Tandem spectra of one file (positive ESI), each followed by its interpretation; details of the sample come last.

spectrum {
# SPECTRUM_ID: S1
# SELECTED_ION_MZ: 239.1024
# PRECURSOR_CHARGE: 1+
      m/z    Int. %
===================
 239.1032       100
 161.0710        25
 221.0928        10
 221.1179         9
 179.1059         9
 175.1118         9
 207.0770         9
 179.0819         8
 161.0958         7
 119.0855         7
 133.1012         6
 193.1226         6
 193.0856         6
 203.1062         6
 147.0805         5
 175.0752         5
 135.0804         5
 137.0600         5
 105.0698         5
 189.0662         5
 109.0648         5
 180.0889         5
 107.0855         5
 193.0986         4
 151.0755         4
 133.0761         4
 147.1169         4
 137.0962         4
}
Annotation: Likely formula C11H14N2O4 ([M+H]+, ion C11H15N2O4+). RT = 256 s.
Assigned peaks: 105.0698 = C8H9+ | 107.0855 = C8H11+ | 109.0648 = C7H9O+ | 119.0855 = C9H11+ | 133.0761 = C8H9N2+ | 135.0804 = C9H11O+ | 137.0600 = C8H9O2+ | 137.0962 = C9H13O+ | 147.0805 = C10H11O+ (loss of CH4N2O3) | 151.0755 = C9H11O2+ (loss of C2H4N2O2) | 161.0710 = C9H9N2O+ (loss of C2H6O3) | 179.0819 = C9H11N2O2+ (loss of C2H4O2) | 180.0889 = C9H12N2O2+• | 189.0662 = C10H9N2O2+ (loss of CH6O2) | 207.0770 = C10H11N2O3+ (loss of CH4O) | 221.0928 = C11H13N2O3+ (loss of H2O) | 239.1032 = precursor

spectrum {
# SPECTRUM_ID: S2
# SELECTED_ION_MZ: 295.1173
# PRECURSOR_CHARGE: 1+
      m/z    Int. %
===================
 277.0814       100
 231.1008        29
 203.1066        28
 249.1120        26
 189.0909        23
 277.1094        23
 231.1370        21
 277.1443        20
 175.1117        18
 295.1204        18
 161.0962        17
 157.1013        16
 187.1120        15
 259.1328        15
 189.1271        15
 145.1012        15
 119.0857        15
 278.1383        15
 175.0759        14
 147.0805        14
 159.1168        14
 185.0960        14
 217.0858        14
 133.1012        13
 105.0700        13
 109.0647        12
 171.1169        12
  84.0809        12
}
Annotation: Precursor loses CH2O2 to 249.1120, CH2O2 + H2O to 231.1008, C6H8O6 to 119.0857. By mass alone: 159.1168 C12H15+, 157.1013 C12H13+, 119.0857 C9H11+, 109.0647 C7H9O+, 105.0700 C8H9+, 84.0809 C5H10N+. Formula: undetermined. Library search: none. RT = 265 s

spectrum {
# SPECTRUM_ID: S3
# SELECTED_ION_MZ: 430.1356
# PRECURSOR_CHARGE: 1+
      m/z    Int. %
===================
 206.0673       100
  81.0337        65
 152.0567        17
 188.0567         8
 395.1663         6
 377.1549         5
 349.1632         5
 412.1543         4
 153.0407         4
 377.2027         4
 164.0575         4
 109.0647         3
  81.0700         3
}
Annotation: By mass alone: 81.0337 C5H5O+. Formula: undetermined. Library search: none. RT = 393 s

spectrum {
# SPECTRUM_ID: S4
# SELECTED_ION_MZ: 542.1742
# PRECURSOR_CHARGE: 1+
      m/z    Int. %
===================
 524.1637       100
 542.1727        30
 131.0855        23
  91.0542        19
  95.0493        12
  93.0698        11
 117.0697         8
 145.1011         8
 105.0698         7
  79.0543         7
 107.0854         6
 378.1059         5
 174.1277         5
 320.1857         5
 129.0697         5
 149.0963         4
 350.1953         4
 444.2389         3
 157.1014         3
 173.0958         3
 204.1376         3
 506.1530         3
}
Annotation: Precursor loses H2O to 524.1637. Candidate ion formulas, none certain: C30H28N3O5S+ 0.65; C25H37BrNO7+ 0.17. If right, neutral C30H27N3O5S, [M+H]+. If C30H28N3O5S+: main product ions: 524.1637 C30H26N3O4S+, 378.1059 C24H16N3S+, 174.1277 C12H16N+, 131.0855 C10H11+, 129.0697 C10H9+, 117.0697 C9H9+, 107.0854 C8H11+, 105.0698 C8H9+, 95.0493 C6H7O+, 93.0698 C7H9+, 91.0542 C7H7+, 79.0543 C6H7+. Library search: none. RT = 410 s

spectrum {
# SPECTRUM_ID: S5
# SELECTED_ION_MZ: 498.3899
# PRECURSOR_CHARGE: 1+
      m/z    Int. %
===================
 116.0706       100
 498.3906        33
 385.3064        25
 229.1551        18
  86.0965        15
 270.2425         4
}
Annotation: Candidate ion formulas, none certain: C27H52N3O5+ 0.79. If right, neutral C27H51N3O5, [M+H]+. If C27H52N3O5+: fragment formulas: 385.3064 C21H41N2O4+, 270.2425 C16H32NO2+, 229.1551 C11H21N2O3+, 116.0706 C5H10NO2+, 86.0965 C5H12N+. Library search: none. RT = 452 s

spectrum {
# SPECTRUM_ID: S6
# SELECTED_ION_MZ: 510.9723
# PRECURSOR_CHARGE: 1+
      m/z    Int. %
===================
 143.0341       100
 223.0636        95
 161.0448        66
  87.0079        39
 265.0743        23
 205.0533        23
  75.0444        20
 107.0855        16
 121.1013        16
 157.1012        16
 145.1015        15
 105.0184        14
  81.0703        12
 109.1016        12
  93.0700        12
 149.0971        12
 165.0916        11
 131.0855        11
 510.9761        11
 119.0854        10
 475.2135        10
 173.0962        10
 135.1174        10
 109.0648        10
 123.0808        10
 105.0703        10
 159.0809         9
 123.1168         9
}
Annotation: By mass alone: 161.0448 C6H9O5+, 157.1012 C12H13+, 143.0341 C6H7O4+, 131.0855 C10H11+, 123.1168 C9H15+, 123.0808 C8H11O+, 121.1013 C9H13+, 119.0854 C9H11+, 109.1016 C8H13+, 109.0648 C7H9O+, 107.0855 C8H11+, 105.0703 C8H9+, 105.0184 C3H5O4+, 93.0700 C7H9+, 87.0079 C3H3O3+, 81.0703 C6H9+, 75.0444 C3H7O2+. Formula: undetermined. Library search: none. RT = 473 s

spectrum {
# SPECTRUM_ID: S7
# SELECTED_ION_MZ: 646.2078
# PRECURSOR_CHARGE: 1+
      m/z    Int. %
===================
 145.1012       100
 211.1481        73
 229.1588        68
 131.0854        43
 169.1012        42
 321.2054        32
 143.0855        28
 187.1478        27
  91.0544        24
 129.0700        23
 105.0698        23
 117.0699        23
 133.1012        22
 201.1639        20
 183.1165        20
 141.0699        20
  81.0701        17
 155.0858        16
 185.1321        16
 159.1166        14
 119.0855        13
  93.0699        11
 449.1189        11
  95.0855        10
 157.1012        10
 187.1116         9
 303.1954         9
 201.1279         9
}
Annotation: By mass alone: 169.1012 C13H13+, 159.1166 C12H15+, 157.1012 C12H13+, 155.0858 C12H11+, 143.0855 C11H11+, 141.0699 C11H9+, 131.0854 C10H11+, 129.0700 C10H9+, 119.0855 C9H11+, 117.0699 C9H9+, 105.0698 C8H9+, 95.0855 C7H11+, 93.0699 C7H9+, 91.0544 C7H7+, 81.0701 C6H9+. Candidate ion formulas, none certain: C38H32NO9+ 0.19. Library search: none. RT = 510 s

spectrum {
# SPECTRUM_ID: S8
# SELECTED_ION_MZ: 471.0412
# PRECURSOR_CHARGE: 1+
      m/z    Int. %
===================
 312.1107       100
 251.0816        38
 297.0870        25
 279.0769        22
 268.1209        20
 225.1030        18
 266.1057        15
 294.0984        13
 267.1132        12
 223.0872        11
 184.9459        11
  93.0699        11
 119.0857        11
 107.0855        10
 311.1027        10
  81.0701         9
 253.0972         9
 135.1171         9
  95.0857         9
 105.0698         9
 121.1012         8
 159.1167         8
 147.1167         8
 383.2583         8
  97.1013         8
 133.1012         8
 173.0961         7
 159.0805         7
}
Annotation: By mass alone: 159.1167 C12H15+, 147.1167 C11H15+, 135.1171 C10H15+, 121.1012 C9H13+, 119.0857 C9H11+, 107.0855 C8H11+, 105.0698 C8H9+, 97.1013 C7H13+, 95.0857 C7H11+, 93.0699 C7H9+, 81.0701 C6H9+. Formula: undetermined. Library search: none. RT = 514 s

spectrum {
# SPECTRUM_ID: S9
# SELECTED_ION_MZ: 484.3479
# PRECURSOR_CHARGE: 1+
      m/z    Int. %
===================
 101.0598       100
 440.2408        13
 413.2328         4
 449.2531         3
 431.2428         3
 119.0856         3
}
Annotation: Likely formula C23H46O9 ([M+NH4]+, ion C23H50NO9+). RT = 533 s.
Assigned peaks: 101.0598 = C5H9O2+

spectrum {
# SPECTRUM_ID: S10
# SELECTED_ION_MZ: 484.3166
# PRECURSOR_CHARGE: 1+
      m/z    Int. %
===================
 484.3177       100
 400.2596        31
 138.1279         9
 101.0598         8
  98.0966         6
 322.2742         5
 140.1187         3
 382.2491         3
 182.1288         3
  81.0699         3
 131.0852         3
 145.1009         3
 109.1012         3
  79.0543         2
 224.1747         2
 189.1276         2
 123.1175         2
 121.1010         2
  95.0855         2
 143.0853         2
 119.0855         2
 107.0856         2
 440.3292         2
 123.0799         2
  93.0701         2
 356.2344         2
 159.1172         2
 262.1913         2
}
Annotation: Likely formula C28H41N3O4 ([M+H]+, ion C28H42N3O4+). RT = 542 s.
Assigned peaks: 79.0543 = C6H7+ | 81.0699 = C6H9+ | 93.0701 = C7H9+ | 95.0855 = C7H11+ | 98.0966 = C6H12N+ | 101.0598 = C5H9O2+ | 107.0856 = C8H11+ | 109.1012 = C8H13+ | 119.0855 = C9H11+ | 121.1010 = C9H13+ | 123.0799 = C8H11O+ | 123.1175 = C9H15+ | 131.0852 = C10H11+ | 138.1279 = C9H16N+ | 140.1187 = C7H14N3+ | 143.0853 = C11H11+ | 159.1172 = C12H15+ | 182.1288 = C9H16N3O+ | 189.1276 = C13H17O+ | 262.1913 = C15H24N3O+ | 322.2742 = C20H36NO2+ | 382.2491 = C23H32N3O2+ | 400.2596 = C23H34N3O3+ (loss of C5H8O) | 484.3177 = precursor

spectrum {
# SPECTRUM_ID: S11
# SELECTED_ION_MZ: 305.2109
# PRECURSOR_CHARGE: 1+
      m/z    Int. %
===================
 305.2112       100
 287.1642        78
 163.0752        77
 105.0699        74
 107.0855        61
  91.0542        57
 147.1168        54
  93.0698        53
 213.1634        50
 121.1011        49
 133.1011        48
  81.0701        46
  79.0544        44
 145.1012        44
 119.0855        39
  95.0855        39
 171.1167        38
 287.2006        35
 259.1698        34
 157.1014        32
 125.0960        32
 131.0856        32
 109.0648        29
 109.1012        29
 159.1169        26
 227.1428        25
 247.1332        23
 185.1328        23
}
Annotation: The ion is C19H29O3+. RT = 552 s.
Assigned peaks: 79.0544 = C6H7+ | 81.0701 = C6H9+ | 91.0542 = C7H7+ | 93.0698 = C7H9+ | 95.0855 = C7H11+ | 105.0699 = C8H9+ | 107.0855 = C8H11+ | 109.0648 = C7H9O+ | 109.1012 = C8H13+ | 119.0855 = C9H11+ | 121.1011 = C9H13+ | 125.0960 = C8H13O+ | 131.0856 = C10H11+ | 147.1168 = C11H15+ | 157.1014 = C12H13+ | 159.1169 = C12H15+ | 163.0752 = C10H11O2+ | 171.1167 = C13H15+ | 185.1328 = C14H17+ | 213.1634 = C16H21+ (loss of C3H8O3) | 227.1428 = C16H19O+ (loss of C3H10O2) | 247.1332 = C15H19O3+ (loss of C4H10) | 259.1698 = C17H23O2+ (loss of C2H6O) | 287.2006 = C19H27O2+ (loss of H2O) | 305.2112 = precursor

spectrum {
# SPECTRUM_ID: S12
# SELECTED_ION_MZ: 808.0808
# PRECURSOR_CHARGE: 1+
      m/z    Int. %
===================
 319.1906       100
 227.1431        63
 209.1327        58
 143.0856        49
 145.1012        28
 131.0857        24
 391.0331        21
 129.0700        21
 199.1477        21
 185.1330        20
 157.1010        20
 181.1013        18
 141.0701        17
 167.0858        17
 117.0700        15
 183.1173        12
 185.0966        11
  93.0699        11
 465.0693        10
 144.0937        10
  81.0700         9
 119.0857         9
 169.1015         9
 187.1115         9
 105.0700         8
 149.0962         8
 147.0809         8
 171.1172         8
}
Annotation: By mass alone: 171.1172 C13H15+, 169.1015 C13H13+, 167.0858 C13H11+, 157.1010 C12H13+, 149.0962 C10H13O+, 143.0856 C11H11+, 141.0701 C11H9+, 131.0857 C10H11+, 129.0700 C10H9+, 119.0857 C9H11+, 117.0700 C9H9+, 105.0700 C8H9+, 93.0699 C7H9+, 81.0700 C6H9+. Formula: undetermined. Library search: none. RT = 558 s

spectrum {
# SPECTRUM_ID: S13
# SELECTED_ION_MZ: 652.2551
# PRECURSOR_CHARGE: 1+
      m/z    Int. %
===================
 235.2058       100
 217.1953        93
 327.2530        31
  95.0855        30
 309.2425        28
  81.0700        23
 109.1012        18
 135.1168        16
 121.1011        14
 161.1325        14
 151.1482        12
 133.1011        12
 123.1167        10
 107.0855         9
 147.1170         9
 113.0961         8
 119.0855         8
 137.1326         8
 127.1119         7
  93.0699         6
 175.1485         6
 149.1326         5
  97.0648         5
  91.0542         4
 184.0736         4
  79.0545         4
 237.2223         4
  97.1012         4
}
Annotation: By mass alone: 161.1325 C12H17+, 151.1482 C11H19+, 149.1326 C11H17+, 147.1170 C11H15+, 137.1326 C10H17+, 135.1168 C10H15+, 127.1119 C8H15O+, 123.1167 C9H15+, 121.1011 C9H13+, 119.0855 C9H11+, 113.0961 C7H13O+, 109.1012 C8H13+, 107.0855 C8H11+, 95.0855 C7H11+, 93.0699 C7H9+, 81.0700 C6H9+. Candidate ion formulas, none certain: C26H42N3O16+ 0.22. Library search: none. RT = 578 s

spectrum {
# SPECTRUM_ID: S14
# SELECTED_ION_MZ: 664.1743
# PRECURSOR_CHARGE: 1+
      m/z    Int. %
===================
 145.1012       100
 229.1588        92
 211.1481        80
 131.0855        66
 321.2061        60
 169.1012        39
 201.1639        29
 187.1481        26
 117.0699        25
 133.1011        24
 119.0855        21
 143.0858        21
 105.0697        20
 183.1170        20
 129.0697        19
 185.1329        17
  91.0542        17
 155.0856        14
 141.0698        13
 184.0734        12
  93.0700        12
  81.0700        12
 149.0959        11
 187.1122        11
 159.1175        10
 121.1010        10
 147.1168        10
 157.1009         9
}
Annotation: By mass alone: 169.1012 C13H13+, 157.1009 C12H13+, 155.0856 C12H11+, 149.0959 C10H13O+, 147.1168 C11H15+, 143.0858 C11H11+, 141.0698 C11H9+, 131.0855 C10H11+, 129.0697 C10H9+, 121.1010 C9H13+, 119.0855 C9H11+, 117.0699 C9H9+, 105.0697 C8H9+, 93.0700 C7H9+, 91.0542 C7H7+, 81.0700 C6H9+. Formula: undetermined. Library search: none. RT = 585 s

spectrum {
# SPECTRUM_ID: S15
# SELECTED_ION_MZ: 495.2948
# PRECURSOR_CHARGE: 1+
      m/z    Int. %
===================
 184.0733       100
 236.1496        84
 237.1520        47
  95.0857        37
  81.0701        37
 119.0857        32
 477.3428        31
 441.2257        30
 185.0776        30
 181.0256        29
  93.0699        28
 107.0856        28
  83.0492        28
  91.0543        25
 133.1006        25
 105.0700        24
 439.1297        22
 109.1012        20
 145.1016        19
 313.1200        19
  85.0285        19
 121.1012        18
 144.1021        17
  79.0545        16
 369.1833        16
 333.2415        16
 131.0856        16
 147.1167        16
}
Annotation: Precursor loses C6H10O5 to 333.2415. By mass alone: 147.1167 C11H15+, 144.1021 C7H14NO2+, 131.0856 C10H11+, 121.1012 C9H13+, 119.0857 C9H11+, 109.1012 C8H13+, 107.0856 C8H11+, 105.0700 C8H9+, 95.0857 C7H11+, 93.0699 C7H9+, 91.0543 C7H7+, 85.0285 C4H5O2+, 83.0492 C5H7O+, 81.0701 C6H9+, 79.0545 C6H7+. Formula: undetermined. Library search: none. RT = 589 s

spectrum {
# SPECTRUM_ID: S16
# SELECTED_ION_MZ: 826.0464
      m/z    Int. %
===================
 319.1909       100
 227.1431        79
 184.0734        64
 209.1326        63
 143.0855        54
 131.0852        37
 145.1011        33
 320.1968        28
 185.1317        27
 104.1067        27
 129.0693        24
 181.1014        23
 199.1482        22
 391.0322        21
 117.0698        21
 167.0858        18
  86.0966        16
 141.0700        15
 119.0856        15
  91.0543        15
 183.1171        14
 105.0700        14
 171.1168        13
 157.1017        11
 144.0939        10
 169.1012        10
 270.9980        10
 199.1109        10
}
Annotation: By mass alone: 171.1168 C13H15+, 169.1012 C13H13+, 167.0858 C13H11+, 143.0855 C11H11+, 141.0700 C11H9+, 131.0852 C10H11+, 119.0856 C9H11+, 117.0698 C9H9+, 105.0700 C8H9+, 104.1067 C5H14NO+, 91.0543 C7H7+, 86.0966 C5H12N+. Formula: undetermined. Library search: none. RT = 598 s

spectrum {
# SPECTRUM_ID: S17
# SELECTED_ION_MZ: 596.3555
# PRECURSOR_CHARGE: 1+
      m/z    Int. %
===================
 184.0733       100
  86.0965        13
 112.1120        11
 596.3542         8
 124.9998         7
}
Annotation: Candidate ion formulas, none certain: C28H55NO10P+ 0.64; C33H51NNaO7+ 0.28. If C28H55NO10P+: main product ions: 184.0733 C5H15NO4P+, 124.9998 C2H6O4P+, 112.1120 C7H14N+, 86.0965 C5H12N+. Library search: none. RT = 621 s

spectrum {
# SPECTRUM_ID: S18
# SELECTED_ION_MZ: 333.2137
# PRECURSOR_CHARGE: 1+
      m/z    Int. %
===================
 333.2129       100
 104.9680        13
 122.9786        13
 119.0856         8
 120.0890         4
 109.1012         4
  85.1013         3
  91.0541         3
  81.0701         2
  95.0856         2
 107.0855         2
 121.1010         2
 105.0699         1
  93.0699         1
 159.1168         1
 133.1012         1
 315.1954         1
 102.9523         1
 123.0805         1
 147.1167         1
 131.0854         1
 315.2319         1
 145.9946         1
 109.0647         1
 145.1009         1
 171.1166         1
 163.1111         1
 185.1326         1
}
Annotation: By mass alone: 147.1167 C11H15+, 131.0854 C10H11+, 123.0805 C8H11O+, 121.1010 C9H13+, 119.0856 C9H11+, 109.1012 C8H13+, 109.0647 C7H9O+, 107.0855 C8H11+, 105.0699 C8H9+, 95.0856 C7H11+, 93.0699 C7H9+, 91.0541 C7H7+, 85.1013 C6H13+, 81.0701 C6H9+. Formula: undetermined. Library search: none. RT = 630 s

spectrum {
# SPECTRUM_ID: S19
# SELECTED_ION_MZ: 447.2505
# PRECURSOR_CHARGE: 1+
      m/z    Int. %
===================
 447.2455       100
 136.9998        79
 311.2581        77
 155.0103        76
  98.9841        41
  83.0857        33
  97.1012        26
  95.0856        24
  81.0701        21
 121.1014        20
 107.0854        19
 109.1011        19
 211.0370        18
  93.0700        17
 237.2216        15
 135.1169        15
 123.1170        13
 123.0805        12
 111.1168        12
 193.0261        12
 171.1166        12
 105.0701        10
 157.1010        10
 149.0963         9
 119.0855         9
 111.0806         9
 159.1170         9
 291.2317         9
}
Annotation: By mass alone: 171.1166 C13H15+, 159.1170 C12H15+, 157.1010 C12H13+, 149.0963 C10H13O+, 135.1169 C10H15+, 123.1170 C9H15+, 123.0805 C8H11O+, 121.1014 C9H13+, 119.0855 C9H11+, 111.1168 C8H15+, 111.0806 C7H11O+, 109.1011 C8H13+, 107.0854 C8H11+, 105.0701 C8H9+, 97.1012 C7H13+, 95.0856 C7H11+, 93.0700 C7H9+, 83.0857 C6H11+, 81.0701 C6H9+. Candidate ion formulas, none certain: C22H40O7P+ 0.42. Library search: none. RT = 632 s

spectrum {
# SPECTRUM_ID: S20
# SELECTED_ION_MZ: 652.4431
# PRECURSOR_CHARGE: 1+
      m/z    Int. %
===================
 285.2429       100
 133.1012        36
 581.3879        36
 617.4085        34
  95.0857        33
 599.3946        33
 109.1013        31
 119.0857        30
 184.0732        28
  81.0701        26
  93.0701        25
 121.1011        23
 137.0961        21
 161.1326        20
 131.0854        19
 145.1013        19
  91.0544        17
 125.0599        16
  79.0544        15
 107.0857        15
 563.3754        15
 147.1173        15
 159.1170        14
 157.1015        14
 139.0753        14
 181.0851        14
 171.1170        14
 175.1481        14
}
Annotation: Tentative composition C36H62NO9+. RT = 649 s.
Assigned peaks: 79.0544 = C6H7+ | 81.0701 = C6H9+ | 91.0544 = C7H7+ | 93.0701 = C7H9+ | 95.0857 = C7H11+ | 107.0857 = C8H11+ | 109.1013 = C8H13+ | 119.0857 = C9H11+ | 121.1011 = C9H13+ | 125.0599 = C7H9O2+ | 131.0854 = C10H11+ | 137.0961 = C9H13O+ | 139.0753 = C8H11O2+ | 147.1173 = C11H15+ | 157.1015 = C12H13+ | 159.1170 = C12H15+ | 161.1326 = C12H17+ | 171.1170 = C13H15+ | 175.1481 = C13H19+ | 181.0851 = C10H13O3+ | 184.0732 = C9H12O4+• | 285.2429 = C17H33O3+ | 599.3946 = C36H55O7+ (loss of 2 H2O + NH3)

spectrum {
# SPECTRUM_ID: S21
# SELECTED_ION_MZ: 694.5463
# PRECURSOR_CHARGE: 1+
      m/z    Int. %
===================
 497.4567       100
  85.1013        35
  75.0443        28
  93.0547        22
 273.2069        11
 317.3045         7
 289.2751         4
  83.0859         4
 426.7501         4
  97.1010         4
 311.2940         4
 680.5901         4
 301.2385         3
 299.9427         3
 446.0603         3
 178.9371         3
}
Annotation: Candidate ion formulas, none certain: C37H76NO10+ 0.81. If right, neutral C37H72O10, [M+NH4]+. If C37H76NO10+: fragment formulas: 497.4567 C31H61O4+, 317.3045 C19H41O3+, 273.2069 C15H29O4+, 93.0547 C3H9O3+, 85.1013 C6H13+, 75.0443 C3H7O2+. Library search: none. RT = 772 s

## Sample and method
Source given for the study: environmental samples
MS platform: Q Exactive
Run details: method: C18 reverse phase, Q Exactive, positive ESI; extract: solid phase extraction (PPL), methanol; material: dissolved organic matter from seawater (PPL extract); setting: Surface; latitude and longitude as deposited: 18.50 N, 108.50 W
Dataset: Lab ETNP 2017 and 2018
MassIVE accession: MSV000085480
